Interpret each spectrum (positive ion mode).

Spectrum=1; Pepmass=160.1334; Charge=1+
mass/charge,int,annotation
83.0497,197,C5H7O+
96.0812,24,
101.0601,999,C5H9O2+
102.0917,164,C5H12NO+
114.0916,18,
142.0864,13,
160.1332,913,C8H18NO2+ precursor
Annotation: Ion C8H18NO2+, likely [M]+ of C8H18NO2; structure open. Estimated probability 0.71. RT = 0.3 min.
Structure candidates for C8H18NO2 [M]+, most likely first: 46% (2-hydroxy-4-oxopentyl)-trimethylazanium, CC(=O)CC(O)C[N+](C)(C)C; 54% none of these

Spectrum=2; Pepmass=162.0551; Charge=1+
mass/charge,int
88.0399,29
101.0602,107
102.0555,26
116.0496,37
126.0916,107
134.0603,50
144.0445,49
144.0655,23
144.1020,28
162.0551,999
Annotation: Ion C9H8NO2+, likely [M+H]+ of C9H7NO2; structure open. RT = 0.4 min

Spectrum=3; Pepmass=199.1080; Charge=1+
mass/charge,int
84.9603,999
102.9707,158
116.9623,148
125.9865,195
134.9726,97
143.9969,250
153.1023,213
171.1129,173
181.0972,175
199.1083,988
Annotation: Ion formula probably C9H15N2O3+. The call may need more than this one scan. Some main peaks are unassigned, so the spectrum may be mixed. RT = 0.4 min

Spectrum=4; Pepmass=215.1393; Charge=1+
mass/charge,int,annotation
116.0709,756,C5H10NO2+
125.0711,153,C6H9N2O+
128.9511,115,
129.9534,82,
169.0608,505,
179.0822,93,
197.0928,102,
198.0763,999,
198.1125,852,C10H16NO3+
215.1398,404,C10H19N2O3+ precursor
Annotation: Ion formula C10H19N2O3+; adduct and structure open. A better scan would help confirm this. Estimated probability 0.98. RT = 0.4 min

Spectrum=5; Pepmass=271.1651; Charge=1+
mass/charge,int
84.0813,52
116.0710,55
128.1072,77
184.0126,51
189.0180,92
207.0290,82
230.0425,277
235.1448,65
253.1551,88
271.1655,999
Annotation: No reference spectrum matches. Formula: undetermined. Mass differences fit H2O to 253.1551, 2 H2O to 235.1448. Fragments with one fitting formula: 128.1072 C7H14NO+, 116.0710 C5H10NO2+, 84.0813 C5H10N+. RT = 0.3 min

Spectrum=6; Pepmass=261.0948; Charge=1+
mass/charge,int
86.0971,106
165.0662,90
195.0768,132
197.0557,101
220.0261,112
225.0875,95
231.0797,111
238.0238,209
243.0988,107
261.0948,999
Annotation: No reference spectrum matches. Formula: undetermined. Fragments with one fitting formula: 86.0971 C5H12N+. RT = 0.4 min

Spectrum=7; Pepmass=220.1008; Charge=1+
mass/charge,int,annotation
88.0399,999,C3H6NO2+
90.0555,568,C3H8NO2+
116.0346,99,C4H6NO3+
124.0760,74,C7H10NO+
142.1229,77,C8H16NO+
162.0584,401,C6H12NO2S+
174.0197,101,
184.0970,193,C9H14NO3+
202.1075,300,
220.0994,75,C9H18NO3S+ precursor
Annotation: Ion C9H18NO3S+, likely [M+H]+ of C9H17NO3S; structure open. Class: Carboxylic acids and derivatives. Estimated probability 0.80. RT = 0.4 min.
Structure candidates for C9H17NO3S [M+H]+, most likely first: 17% CSCCC(NCCC(C)=O)C(=O)O (in silico); 13% CC(=O)CC(C)NC(CCS)C(=O)O; 70% none of these

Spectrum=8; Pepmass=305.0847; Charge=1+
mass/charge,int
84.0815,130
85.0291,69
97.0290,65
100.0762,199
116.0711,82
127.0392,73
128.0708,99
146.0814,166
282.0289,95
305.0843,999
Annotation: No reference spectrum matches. Formula: undetermined. Fragments with one fitting formula: 146.0814 C6H12NO3+, 128.0708 C6H10NO2+, 127.0392 C6H7O3+, 116.0711 C5H10NO2+, 100.0762 C5H10NO+, 97.0290 C5H5O2+, 85.0291 C4H5O2+, 84.0815 C5H10N+. RT = 0.4 min

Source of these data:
Sample origin: Mus musculus
Instrument: Q Exactive
Preparation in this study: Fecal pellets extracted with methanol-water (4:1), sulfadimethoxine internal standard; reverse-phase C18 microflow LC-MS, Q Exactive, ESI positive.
Extract: methanol-water (4:1)
Health: healthy
Time: day 26
Treatment: iron-supplemented diet (0.6% Fe)
Material: feces
Diet phase: returned to normal diet
Method: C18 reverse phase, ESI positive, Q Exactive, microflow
Dataset: 09182020 Mouse diet study microflow
Repository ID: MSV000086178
